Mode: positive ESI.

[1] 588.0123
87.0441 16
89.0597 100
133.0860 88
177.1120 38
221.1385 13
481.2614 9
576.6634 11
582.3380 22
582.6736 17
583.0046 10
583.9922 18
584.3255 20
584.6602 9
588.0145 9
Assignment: Low-mass fragments fit 89.0597 C4H9O2+, 87.0441 C4H7O2+. Commonly read as 89.0597 (polyethylene glycol unit), though other structures fit. tR 775 s.

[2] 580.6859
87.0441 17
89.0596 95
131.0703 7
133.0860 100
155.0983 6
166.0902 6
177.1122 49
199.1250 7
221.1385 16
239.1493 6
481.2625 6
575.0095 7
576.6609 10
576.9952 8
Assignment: Low-mass fragments fit 89.0596 C4H9O2+, 87.0441 C4H7O2+. Commonly read as 89.0596 (polyethylene glycol unit), though other structures fit. tR 778 s.

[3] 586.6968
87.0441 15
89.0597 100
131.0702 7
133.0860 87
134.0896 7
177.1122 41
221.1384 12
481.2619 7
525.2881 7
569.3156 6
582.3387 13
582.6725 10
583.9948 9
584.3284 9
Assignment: Low-mass fragments fit 89.0597 C4H9O2+, 87.0441 C4H7O2+. Commonly read as 89.0597 (polyethylene glycol unit), though other structures fit. tR 779 s.

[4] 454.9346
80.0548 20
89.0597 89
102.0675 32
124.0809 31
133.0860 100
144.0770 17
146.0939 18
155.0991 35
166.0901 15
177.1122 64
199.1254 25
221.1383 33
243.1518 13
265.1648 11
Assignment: Low-mass fragments fit 89.0597 C4H9O2+. Commonly read as 89.0597 (polyethylene glycol unit), though other structures fit. tR 772 s.

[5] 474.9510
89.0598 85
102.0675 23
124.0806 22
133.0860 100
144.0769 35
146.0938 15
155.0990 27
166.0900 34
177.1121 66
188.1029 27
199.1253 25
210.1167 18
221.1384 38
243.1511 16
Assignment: Low-mass fragments fit 89.0598 C4H9O2+. Commonly read as 89.0598 (polyethylene glycol unit), though other structures fit. tR 780 s.

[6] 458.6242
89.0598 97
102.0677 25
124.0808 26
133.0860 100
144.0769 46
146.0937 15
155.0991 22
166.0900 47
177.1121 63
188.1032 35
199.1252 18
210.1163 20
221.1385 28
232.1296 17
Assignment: Low-mass fragments fit 89.0598 C4H9O2+. Commonly read as 89.0598 (polyethylene glycol unit), though other structures fit. tR 770 s.

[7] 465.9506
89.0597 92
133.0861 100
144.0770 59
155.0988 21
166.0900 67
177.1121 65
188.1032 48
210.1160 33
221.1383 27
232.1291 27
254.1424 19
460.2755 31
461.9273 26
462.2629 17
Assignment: Low-mass fragments fit 89.0597 C4H9O2+. Commonly read as 89.0597 (polyethylene glycol unit), though other structures fit. tR 770 s.

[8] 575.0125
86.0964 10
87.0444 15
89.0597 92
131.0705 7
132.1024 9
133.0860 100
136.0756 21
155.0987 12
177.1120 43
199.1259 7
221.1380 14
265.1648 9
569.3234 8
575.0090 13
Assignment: Low-mass fragments fit 89.0597 C4H9O2+, 87.0444 C4H7O2+, 86.0964 C5H12N+. Commonly read as 89.0597 (polyethylene glycol unit), though other structures fit. tR 775 s.

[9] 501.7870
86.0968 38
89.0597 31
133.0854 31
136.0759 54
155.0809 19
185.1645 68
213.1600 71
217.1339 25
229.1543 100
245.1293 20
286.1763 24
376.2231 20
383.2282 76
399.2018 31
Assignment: Low-mass fragments fit 89.0597 C4H9O2+, 86.0968 C5H12N+. Commonly read as 89.0597 (polyethylene glycol unit), 86.0968 (leucine or isoleucine immonium), though other structures fit. tR 777 s.

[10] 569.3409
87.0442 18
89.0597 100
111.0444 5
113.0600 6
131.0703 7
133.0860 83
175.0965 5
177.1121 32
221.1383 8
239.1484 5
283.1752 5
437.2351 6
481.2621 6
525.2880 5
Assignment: Low-mass fragments fit 89.0597 C4H9O2+, 87.0442 C4H7O2+. Commonly read as 89.0597 (polyethylene glycol unit), though other structures fit. tR 768 s.

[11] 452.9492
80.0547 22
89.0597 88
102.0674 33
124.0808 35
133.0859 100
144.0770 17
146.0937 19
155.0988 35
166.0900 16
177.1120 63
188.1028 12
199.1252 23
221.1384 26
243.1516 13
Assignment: Low-mass fragments fit 89.0597 C4H9O2+. Commonly read as 89.0597 (polyethylene glycol unit), though other structures fit. tR 769 s.

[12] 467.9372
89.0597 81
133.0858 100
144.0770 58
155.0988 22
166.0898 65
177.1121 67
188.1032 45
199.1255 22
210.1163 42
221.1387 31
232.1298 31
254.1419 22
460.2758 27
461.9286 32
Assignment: Low-mass fragments fit 89.0597 C4H9O2+. Commonly read as 89.0597 (polyethylene glycol unit), though other structures fit. tR 773 s.

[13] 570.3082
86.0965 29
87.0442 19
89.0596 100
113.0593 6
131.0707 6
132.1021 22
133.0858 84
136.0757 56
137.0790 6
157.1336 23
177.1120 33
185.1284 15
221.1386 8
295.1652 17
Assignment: Low-mass fragments fit 89.0596 C4H9O2+, 87.0442 C4H7O2+, 86.0965 C5H12N+. Commonly read as 89.0596 (polyethylene glycol unit), 86.0965 (leucine or isoleucine immonium), though other structures fit. tR 774 s.

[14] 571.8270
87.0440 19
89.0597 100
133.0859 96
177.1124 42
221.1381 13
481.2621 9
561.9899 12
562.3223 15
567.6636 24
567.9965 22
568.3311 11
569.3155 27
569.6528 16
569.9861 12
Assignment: Low-mass fragments fit 89.0597 C4H9O2+, 87.0440 C4H7O2+. Commonly read as 89.0597 (polyethylene glycol unit), though other structures fit. tR 768 s.

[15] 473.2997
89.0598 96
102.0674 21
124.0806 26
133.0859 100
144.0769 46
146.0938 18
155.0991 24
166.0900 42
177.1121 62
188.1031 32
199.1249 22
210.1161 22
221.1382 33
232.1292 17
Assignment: Low-mass fragments fit 89.0598 C4H9O2+. Commonly read as 89.0598 (polyethylene glycol unit), though other structures fit. Tentative formulas, best first: C25H46O6P+ 0.28. tR 781 s.

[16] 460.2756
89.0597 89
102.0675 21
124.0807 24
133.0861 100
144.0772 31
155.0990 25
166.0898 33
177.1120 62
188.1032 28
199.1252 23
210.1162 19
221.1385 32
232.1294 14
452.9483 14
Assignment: Low-mass fragments fit 89.0597 C4H9O2+. Commonly read as 89.0597 (polyethylene glycol unit), though other structures fit. tR 769 s.

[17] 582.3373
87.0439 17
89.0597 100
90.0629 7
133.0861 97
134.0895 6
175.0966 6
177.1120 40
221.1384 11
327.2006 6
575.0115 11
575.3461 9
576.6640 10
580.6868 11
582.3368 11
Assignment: Low-mass fragments fit 89.0597 C4H9O2+, 87.0439 C4H7O2+. Commonly read as 89.0597 (polyethylene glycol unit), though other structures fit. tR 776 s.

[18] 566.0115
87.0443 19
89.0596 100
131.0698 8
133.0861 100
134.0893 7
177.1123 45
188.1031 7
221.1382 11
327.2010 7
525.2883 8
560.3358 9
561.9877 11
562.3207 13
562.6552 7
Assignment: Low-mass fragments fit 89.0596 C4H9O2+, 87.0443 C4H7O2+. Commonly read as 89.0596 (polyethylene glycol unit), though other structures fit. tR 766 s.

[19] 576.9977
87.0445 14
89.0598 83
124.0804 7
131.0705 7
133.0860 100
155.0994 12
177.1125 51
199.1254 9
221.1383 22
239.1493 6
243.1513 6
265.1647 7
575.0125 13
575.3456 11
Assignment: Low-mass fragments fit 89.0598 C4H9O2+, 87.0445 C4H7O2+. Commonly read as 89.0598 (polyethylene glycol unit), though other structures fit. tR 778 s.

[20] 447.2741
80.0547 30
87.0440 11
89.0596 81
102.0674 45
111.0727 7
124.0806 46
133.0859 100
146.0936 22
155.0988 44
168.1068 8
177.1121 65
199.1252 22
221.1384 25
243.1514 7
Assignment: Low-mass fragments fit 89.0596 C4H9O2+, 87.0440 C4H7O2+. Commonly read as 89.0596 (polyethylene glycol unit), though other structures fit. tR 771 s.

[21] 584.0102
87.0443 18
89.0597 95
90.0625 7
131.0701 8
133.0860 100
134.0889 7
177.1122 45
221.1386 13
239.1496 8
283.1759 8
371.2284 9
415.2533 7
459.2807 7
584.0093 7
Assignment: Low-mass fragments fit 89.0597 C4H9O2+, 87.0443 C4H7O2+. Commonly read as 89.0597 (polyethylene glycol unit), though other structures fit. tR 767 s.

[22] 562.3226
87.0442 18 C4H7O2+
89.0596 100 C4H9O2+
131.0710 7
133.0859 100
134.0892 7
155.0996 7
175.0959 7 C8H15O4+
177.1120 45
221.1388 11 C10H21O5+
239.1486 7 C10H23O6+
554.6584 9
554.9947 9
560.3343 18
560.6683 15
Assignment: Tentative composition C27H48NO11+. tR 767 s.

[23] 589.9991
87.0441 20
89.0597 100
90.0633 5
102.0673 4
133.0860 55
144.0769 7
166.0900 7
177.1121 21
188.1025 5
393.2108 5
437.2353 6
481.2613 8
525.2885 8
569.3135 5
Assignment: Low-mass fragments fit 89.0597 C4H9O2+, 87.0441 C4H7O2+. Commonly read as 89.0597 (polyethylene glycol unit), though other structures fit. tR 777 s.

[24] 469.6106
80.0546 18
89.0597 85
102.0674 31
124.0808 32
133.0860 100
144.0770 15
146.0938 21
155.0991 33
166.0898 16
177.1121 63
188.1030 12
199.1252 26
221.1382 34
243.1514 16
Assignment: Low-mass fragments fit 89.0597 C4H9O2+. Commonly read as 89.0597 (polyethylene glycol unit), though other structures fit. tR 782 s.

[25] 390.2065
86.0964 5 C5H12N+
91.0542 3
95.0490 6 C6H7O+
119.0491 13 C8H7O+
121.0646 2
123.0440 27 C7H7O2+
124.0477 3
147.0441 12 C9H7O2+
165.0544 8 C9H9O3+
196.1123 7 C14H14N+ (C11H14O3 lost)
226.1590 100 C16H20N+ (C9H8O3 lost)
227.1626 14
387.2349 2
390.2060 74 C25H28NO3+ (precursor)
Assignment: Tentative composition C25H28NO3+. tR 772 s.

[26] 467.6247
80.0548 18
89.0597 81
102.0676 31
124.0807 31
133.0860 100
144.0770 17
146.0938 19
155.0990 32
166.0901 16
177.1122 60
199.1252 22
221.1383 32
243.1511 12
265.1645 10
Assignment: Low-mass fragments fit 89.0597 C4H9O2+. Commonly read as 89.0597 (polyethylene glycol unit), though other structures fit. tR 780 s.

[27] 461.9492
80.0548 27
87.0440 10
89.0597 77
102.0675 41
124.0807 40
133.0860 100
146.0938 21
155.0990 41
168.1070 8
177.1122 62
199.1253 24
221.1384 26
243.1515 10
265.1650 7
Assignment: Low-mass fragments fit 89.0597 C4H9O2+, 87.0440 C4H7O2+. Commonly read as 89.0597 (polyethylene glycol unit), though other structures fit. tR 782 s.

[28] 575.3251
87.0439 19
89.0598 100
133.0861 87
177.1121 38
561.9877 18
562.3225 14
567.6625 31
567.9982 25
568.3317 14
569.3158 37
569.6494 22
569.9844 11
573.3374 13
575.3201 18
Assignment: Low-mass fragments fit 89.0598 C4H9O2+, 87.0439 C4H7O2+. Commonly read as 89.0598 (polyethylene glycol unit), though other structures fit. tR 766 s.

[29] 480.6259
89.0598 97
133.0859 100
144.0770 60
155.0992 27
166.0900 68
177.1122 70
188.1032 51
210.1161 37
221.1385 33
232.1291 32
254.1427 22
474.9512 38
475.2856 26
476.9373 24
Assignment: Low-mass fragments fit 89.0598 C4H9O2+. Commonly read as 89.0598 (polyethylene glycol unit), though other structures fit. tR 781 s.

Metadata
Organism or sample type: Xenorhabdus eapokensis
Acquired on: impact
Study design: Crude butanol extract of Xenorhabdus eapokensis grown with Amberlite XAD-16 resin, screened by LC-MS/MS for tilivalline and analogs. The single run is analysed in a GNPS molecular network.
Method: UPLC-ESI-qTOF Impact II, positive mode
Material: bacterial culture extract
Extract: n-butanol extract of XAD-16 resin
Data set: Xenorhabdus eapokensis
Tags: Xenorhabdus, extract screen
Repository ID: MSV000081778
